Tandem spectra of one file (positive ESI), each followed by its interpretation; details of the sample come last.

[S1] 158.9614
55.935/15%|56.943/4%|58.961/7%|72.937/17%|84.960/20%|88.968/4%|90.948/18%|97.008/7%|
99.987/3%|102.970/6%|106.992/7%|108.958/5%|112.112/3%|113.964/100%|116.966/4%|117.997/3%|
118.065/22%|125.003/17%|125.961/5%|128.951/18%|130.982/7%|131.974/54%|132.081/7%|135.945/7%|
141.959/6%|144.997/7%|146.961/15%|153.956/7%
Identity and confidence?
Reads as inorganic or metal-containing ion. Observed at 0.3 min.

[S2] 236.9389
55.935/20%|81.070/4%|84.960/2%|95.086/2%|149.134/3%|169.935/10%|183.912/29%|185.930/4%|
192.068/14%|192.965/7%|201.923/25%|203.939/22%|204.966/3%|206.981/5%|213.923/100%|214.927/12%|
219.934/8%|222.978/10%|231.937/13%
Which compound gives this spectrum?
Reads as inorganic or metal-containing ion. Observed at 0.3 min.

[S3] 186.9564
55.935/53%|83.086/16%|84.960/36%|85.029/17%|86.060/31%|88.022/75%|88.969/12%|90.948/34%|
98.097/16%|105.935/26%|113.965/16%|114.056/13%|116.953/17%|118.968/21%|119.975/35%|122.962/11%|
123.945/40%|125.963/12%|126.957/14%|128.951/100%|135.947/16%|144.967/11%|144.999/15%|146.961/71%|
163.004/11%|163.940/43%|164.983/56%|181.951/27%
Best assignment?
Reads as inorganic or metal-containing ion. Observed at 0.3 min.

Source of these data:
MS platform: Q Exactive
Study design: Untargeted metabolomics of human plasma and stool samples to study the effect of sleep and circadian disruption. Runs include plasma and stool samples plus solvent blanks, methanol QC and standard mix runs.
Method: C18 RP-UHPLC, positive mode, Q Exactive
Run type: blank
Project: ONR HumanStudy
MassIVE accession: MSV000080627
